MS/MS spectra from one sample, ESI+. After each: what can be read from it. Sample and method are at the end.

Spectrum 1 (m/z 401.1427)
225.1102 (999, C10H18NaO4+), 153.1277 (130, C10H17O+), 285.0788 (61), 359.1176 (58), 243.0907 (47), 341.1060 (43)
Call: C16H26NaO10+; most likely C16H26O10 as [M+Na]+. No structure assigned. This scan alone may not settle the call. Estimated probability 0.79. Collision energy 25.

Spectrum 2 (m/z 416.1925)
159.1173 (999, C12H15+), 205.1228 (657, C13H17O2+), 363.1446 (518, C19H23O7+ (loss of 2 H2O + NH3)), 199.1123 (102, C14H15O+), 141.0186 (97, C6H5O4+), 299.1291 (92, C18H19O4+), 147.0807 (89, C10H11O+), 133.0861 (72, C6H13O3+), 89.0600 (72, C4H9O2+), 281.1180 (71, C18H17O3+), 227.1075 (63, C15H15O2+), 327.1243 (60), 201.1281 (56, C14H17O+), 187.1123 (55, C13H15O+), 271.1338 (53, C17H19O3+), 345.1337 (50, C19H21O6+ (loss of H9NO3)), 245.0697 (48), 259.0858 (46), 345.9789 (42), 246.0734 (37), 91.0576 (37), 85.0287 (36), 309.1132 (36), 262.2743 (36), 329.0244 (34), 163.0761 (33), 283.3420 (31), 145.0142 (31)
Call: C19H30NO9+; most likely C19H26O9 as [M+NH4]+. No structure assigned. This scan alone may not settle the call. Estimated probability 0.91. Collision energy 25.

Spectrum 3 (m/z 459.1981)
363.1442 (999, C19H23O7+ (loss of CH8N2O3)), 159.1172 (845, C12H15+), 89.0600 (292, C4H9O2+), 61.0397 (176), 283.1520 (168), 133.0862 (168, C6H13O3+), 299.1277 (96, C18H19O4+), 327.1233 (82, C19H19O5+), 271.1324 (79, C17H19O3+), 281.1179 (78, C18H17O3+), 103.0392 (65, C4H7O3+), 199.1118 (64, C14H15O+), 345.1320 (64), 381.1535 (60), 283.1346 (59), 86.0703 (54), 141.0181 (53, C6H5O4+), 283.1886 (53), 114.0663 (51), 71.8842 (49), 271.1486 (48), 333.1026 (47), 143.0559 (44), 186.1048 (43), 347.1042 (43), 289.0570 (42), 133.0164 (33)
Call: Ion formula probably C20H31N2O10+. This scan alone may not settle the call. Estimated probability 0.70. Collision energy 25.

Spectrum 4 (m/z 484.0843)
484.0836 (999, C21H23ClNO8S+ precursor), 374.0645 (470, C15H17ClNO8+), 356.0541 (469, C15H15ClNO7+), 198.0322 (314, C9H9ClNO2+), 152.0266 (219, C8H7ClN+), 346.0694 (144, C14H17ClNO7+), 338.0439 (78, C15H13ClNO6+), 308.0514 (78, C15H15ClNO2S+), 262.0458 (61, C14H13ClNS+), 328.0589 (50, C14H15ClNO6+), 308.1180 (38), 140.0262 (30, C7H7ClN+), 310.0481 (26, C14H13ClNO5+), 264.0562 (25), 141.0186 (23, C6H5O4+), 169.0054 (21, C8H6ClO2+), 443.0871 (20), 125.0155 (20, C7H6Cl+), 170.0367 (19, C8H9ClNO+), 159.1166 (19, C12H15+), 201.9694 (19), 460.7959 (18), 267.0539 (17), 290.2470 (17), 469.1110 (17), 336.9589 (16), 466.1389 (16), 128.9229 (15)
Call: [M+H]+ of C21H22ClNO8S; a weak lead is O=C(O)C1OC(OC(=O)C(c2ccccc2Cl)N2CCc3sccc3C2)C(O)C(O)C1O or something close to it. This scan alone may not settle the call. Estimated probability 0.57. Collision energy 25.
Ranked candidates for C21H22ClNO8S [M+H]+: 57% O=C(O)C1OC(OC(=O)C(c2ccccc2Cl)N2CCc3sccc3C2)C(O)C(O)C1O; 43% not listed

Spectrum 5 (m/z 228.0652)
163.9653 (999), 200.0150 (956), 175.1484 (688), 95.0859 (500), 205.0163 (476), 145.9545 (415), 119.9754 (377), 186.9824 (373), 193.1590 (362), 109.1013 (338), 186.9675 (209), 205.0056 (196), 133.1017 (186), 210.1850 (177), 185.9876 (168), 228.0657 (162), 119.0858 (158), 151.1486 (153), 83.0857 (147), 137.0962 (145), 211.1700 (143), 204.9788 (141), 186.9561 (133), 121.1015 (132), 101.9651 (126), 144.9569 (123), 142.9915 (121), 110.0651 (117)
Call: Low-mass fragments fit 119.0858 C9H11+. Collision energy 20.

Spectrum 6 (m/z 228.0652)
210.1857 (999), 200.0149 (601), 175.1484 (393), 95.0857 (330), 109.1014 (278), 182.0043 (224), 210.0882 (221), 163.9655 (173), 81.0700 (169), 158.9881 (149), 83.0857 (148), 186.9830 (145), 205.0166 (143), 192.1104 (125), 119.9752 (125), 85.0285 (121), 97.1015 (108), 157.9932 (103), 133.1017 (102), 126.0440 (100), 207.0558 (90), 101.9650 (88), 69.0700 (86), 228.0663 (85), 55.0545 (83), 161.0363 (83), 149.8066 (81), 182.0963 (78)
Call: Low-mass fragments fit 85.0285 C4H5O2+, 81.0700 C6H9+, 69.0700 C5H9+, 55.0545 C4H7+. Collision energy 20.

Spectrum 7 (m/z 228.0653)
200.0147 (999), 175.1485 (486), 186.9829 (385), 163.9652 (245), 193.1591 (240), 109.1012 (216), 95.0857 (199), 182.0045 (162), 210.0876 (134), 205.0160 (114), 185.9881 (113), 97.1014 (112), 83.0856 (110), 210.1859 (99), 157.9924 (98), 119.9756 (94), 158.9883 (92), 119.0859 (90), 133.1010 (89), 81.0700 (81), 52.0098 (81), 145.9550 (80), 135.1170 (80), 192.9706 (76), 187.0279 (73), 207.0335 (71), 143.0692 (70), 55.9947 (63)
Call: Low-mass fragments fit 119.0859 C9H11+. Collision energy 20.

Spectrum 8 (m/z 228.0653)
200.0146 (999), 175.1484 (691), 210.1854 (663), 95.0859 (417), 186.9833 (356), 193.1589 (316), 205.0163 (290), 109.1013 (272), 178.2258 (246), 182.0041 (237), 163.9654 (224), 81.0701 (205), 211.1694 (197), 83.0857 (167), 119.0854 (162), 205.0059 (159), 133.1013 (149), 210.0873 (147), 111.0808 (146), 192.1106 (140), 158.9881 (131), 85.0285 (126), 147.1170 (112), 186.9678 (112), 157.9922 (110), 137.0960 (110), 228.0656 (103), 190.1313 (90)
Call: Low-mass fragments fit 81.0701 C6H9+. Collision energy 20.

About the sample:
Species named by the depositors: Homo sapiens
Data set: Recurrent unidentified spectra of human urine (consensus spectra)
